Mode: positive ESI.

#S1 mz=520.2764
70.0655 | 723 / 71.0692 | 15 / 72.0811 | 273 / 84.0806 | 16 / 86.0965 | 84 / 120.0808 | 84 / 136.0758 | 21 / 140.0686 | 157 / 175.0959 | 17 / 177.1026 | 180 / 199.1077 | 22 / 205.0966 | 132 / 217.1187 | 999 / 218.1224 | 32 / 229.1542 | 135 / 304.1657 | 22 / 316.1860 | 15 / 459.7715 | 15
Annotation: Main product ions: 229.1542 C11H21N2O3+, 217.1187 C9H17N2O4+, 205.0966 C11H13N2O2+, 177.1026 C10H13N2O+, 72.0811 C4H10N+, 70.0655 C4H8N+. Best ion formula, uncertain: C25H38N5O7+. Eluted at 2.7 min.
Structure candidates for C25H37N5O7 [M+H]+, most likely first: CC(C)C(N)C(=O)NCC(=O)NC(Cc1ccccc1)C(=O)N1CCCC1C(=O)NC(C(=O)O)C(C)O (in silico): 8% | CC(C)C(NC(=O)CNC(=O)C(N)Cc1ccccc1)C(=O)N1CCCC1C(=O)NC(C(=O)O)C(C)O (in silico): 6% | none of these: 86%

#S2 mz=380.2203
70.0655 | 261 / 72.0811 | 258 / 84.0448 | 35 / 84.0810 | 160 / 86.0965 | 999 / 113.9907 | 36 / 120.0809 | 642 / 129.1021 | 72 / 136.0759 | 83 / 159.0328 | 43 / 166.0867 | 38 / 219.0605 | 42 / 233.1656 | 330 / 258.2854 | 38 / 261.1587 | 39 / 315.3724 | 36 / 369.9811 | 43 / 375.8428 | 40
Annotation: Tentatively Leu-Phe-Thr, CC(C)CC(N)C(=O)NC(Cc1ccccc1)C(=O)NC(C(=O)O)C(C)O or a related isomer (C19H29N3O5, [M+H]+). Eluted at 2.2 min.
Structure candidates for C19H29N3O5 [M+H]+, most likely first: Ile-Phe-Thr, CCC(C)C(N)C(=O)NC(Cc1ccccc1)C(=O)NC(C(=O)O)C(C)O: 11% | Leu-Phe-Thr, CC(C)CC(N)C(=O)NC(Cc1ccccc1)C(=O)NC(C(=O)O)C(C)O: 10% | none of these: 79%

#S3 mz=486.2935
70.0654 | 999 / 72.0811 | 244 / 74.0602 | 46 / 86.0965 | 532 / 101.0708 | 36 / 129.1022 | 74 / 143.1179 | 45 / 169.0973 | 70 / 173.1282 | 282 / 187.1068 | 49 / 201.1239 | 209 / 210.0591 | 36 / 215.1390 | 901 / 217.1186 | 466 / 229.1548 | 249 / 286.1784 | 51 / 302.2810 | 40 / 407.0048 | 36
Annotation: Likely formula C22H39N5O7 ([M+H]+, ion C22H40N5O7+). Eluted at 2.5 min.

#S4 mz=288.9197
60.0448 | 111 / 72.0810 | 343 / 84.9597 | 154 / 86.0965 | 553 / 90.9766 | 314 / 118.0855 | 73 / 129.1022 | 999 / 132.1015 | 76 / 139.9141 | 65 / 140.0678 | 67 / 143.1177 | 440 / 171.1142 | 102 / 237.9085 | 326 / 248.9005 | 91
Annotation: Likely inorganic or metal-containing ion. A better scan would help confirm this. Eluted at 1.8 min.

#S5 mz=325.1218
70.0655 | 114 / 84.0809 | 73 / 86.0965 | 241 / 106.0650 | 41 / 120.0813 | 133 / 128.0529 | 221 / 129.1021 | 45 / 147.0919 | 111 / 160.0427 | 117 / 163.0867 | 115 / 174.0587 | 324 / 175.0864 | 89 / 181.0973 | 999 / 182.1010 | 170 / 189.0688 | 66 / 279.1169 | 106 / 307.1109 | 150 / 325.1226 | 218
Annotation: Precursor loses H2O to 307.1109, CH2O2 to 279.1169. Likely formula C15H20N2O4S ([M+H]+, ion C15H21N2O4S+). Eluted at 2.6 min.
Structure candidates for C15H20N2O4S [M+H]+, most likely first: CC1(C)SC(CNC(=O)C(O)c2ccccc2)NC1C(=O)O (in silico): 20% | none of these: 80%

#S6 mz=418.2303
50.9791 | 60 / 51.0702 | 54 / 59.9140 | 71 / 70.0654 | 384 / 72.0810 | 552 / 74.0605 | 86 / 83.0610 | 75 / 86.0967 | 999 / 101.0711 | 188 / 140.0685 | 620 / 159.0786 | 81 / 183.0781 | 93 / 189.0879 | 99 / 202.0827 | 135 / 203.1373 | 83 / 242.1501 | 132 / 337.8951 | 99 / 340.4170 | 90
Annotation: By mass alone: 86.0967 C5H12N+, 72.0810 C4H10N+, 70.0654 C4H8N+. Often a marker: 86.0967 (leucine or isoleucine immonium), 70.0654 (proline immonium); isomers are possible. Eluted at 0.7 min.

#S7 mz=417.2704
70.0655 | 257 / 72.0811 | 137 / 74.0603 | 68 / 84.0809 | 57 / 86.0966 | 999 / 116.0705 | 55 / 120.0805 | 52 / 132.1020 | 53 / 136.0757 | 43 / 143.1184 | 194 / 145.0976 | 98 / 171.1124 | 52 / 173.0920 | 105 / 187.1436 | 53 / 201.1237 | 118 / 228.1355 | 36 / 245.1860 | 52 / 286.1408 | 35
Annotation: Main product ions: 143.1184 C7H15N2O+, 86.0966 C5H12N+, 72.0811 C4H10N+, 70.0655 C4H8N+. Likely formula C19H36N4O6 ([M+H]+, ion C19H37N4O6+). Eluted at 2.8 min.

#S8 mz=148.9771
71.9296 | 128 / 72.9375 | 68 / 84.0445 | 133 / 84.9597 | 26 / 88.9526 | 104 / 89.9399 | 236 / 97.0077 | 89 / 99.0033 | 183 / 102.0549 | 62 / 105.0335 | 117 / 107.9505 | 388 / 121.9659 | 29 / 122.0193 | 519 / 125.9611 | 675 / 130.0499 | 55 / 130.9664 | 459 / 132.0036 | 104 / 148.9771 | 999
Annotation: Probably not a sample metabolite as such: iron adduct ion, FeC2H7NO3+. Eluted at 0.8 min.

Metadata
Sample origin: Rattus norvegicus
Mass spectrometer: maXis
Material: feces
Method: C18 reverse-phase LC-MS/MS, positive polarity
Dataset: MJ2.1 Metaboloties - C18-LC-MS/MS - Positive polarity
